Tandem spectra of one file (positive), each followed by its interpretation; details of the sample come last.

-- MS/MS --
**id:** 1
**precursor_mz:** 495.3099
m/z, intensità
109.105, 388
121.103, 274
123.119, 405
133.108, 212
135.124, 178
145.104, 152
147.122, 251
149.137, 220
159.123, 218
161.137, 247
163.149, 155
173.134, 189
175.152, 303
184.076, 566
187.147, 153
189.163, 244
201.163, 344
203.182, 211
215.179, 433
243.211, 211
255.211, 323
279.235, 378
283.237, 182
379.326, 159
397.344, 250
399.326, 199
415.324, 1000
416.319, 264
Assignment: Low-mass fragments fit 163.149 C12H19+, 123.119 C9H15+, 121.103 C9H13+. Retention time: 342 s.

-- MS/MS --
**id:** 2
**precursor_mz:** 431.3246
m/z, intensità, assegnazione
95.092, 106, 
107.085, 176, C8H11+
109.102, 83, C8H13+
112.058, 91, 
112.081, 96, 
117.074, 124, 
119.092, 101, 
120.090, 94, 
129.106, 435, 
130.058, 112, 
130.089, 1000, C6H12NO2+
131.091, 394, 
133.105, 142, 
135.121, 102, 
137.047, 152, 
147.116, 743, C11H15+
156.098, 91, 
183.145, 97, 
184.072, 227, 
201.134, 110, 
201.165, 117, C15H21+
202.170, 81, 
215.156, 104, C14H19N2+
233.082, 94, 
413.270, 84, 
415.264, 82, 
429.225, 96, 
429.263, 138, 
Assignment: Tentative composition C26H43N2O3+. Retention time: 313 s.

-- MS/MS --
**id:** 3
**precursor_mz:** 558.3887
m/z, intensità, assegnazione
104.110, 233, 
146.984, 85, 
499.184, 32, 
499.314, 1000, C25H49NaO6P+ loss of C3H9N
500.320, 354, 
501.321, 51, 
558.389, 98, C28H58NNaO6P+ precursor
Assignment: Likely formula C28H58NO6P ([M+Na]+, ion C28H58NNaO6P+). Likely class: Glycerophospholipids. Retention time: 400 s.

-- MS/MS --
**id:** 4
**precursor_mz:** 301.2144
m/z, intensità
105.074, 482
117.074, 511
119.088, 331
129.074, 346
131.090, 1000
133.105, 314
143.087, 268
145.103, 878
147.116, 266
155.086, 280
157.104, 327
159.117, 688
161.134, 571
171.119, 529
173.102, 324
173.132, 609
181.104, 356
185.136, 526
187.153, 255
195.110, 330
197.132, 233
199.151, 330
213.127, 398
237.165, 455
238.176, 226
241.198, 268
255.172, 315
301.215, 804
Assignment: Ion formula C20H29O2+; adduct and structure open. Retention time: 351 s.

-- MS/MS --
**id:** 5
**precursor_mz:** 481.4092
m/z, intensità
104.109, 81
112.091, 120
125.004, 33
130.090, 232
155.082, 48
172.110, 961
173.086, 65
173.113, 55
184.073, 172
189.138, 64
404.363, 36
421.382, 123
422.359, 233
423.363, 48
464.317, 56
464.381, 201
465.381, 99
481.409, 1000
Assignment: Tentative formulas, best first: C27H53N4O3+ (70% of fragment height). Assuming C27H53N4O3+: assigned ions: 465.381 C26H49N4O3+, 464.381 C27H50N3O3+, 421.382 C26H49N2O2+, 189.138 C12H17N2+, 184.073 C7H10N3O3+, 155.082 C7H11N2O2+, 104.109 C5H14NO+. Mass differences fit NH3 to 464.381. Retention time: 377 s.

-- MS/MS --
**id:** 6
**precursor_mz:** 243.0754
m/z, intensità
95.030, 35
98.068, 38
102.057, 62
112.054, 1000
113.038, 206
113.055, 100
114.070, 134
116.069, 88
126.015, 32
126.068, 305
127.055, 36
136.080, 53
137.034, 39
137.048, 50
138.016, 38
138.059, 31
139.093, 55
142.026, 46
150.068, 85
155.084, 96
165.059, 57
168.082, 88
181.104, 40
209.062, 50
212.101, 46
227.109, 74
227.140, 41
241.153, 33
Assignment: Tentative formulas, best first: C13H11N2O3+ (57% of fragment height). If right, neutral C13H10N2O3, [M+H]+. Assuming C13H11N2O3+: fragments: 168.082 C12H10N+, 113.038 C9H5+. Retention time: 21 s.

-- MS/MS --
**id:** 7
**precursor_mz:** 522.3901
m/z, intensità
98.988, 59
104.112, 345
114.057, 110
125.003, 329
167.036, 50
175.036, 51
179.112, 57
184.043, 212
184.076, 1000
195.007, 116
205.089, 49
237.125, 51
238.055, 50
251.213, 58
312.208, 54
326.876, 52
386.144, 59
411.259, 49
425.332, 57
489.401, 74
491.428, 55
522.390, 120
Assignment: Tentative composition C27H57NO6P+. Retention time: 386 s.

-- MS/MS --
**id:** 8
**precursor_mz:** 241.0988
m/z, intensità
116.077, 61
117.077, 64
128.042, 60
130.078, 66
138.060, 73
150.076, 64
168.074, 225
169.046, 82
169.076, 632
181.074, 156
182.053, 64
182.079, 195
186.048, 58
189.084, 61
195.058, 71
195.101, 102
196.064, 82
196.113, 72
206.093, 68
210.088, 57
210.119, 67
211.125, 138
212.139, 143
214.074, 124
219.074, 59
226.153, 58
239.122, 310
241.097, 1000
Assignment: Tentative composition C14H13N2O2+. This scan alone may not settle the call. Retention time: 155 s.

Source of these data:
Source given for the study: animalia
Mass spectrometer: maXis
Preparation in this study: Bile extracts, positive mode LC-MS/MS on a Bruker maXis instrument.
Material: bile
Method: positive mode LC-MS/MS, maXis
Data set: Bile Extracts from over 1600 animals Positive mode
Keywords: Bile Acids, Animals, Bile Salts
Repository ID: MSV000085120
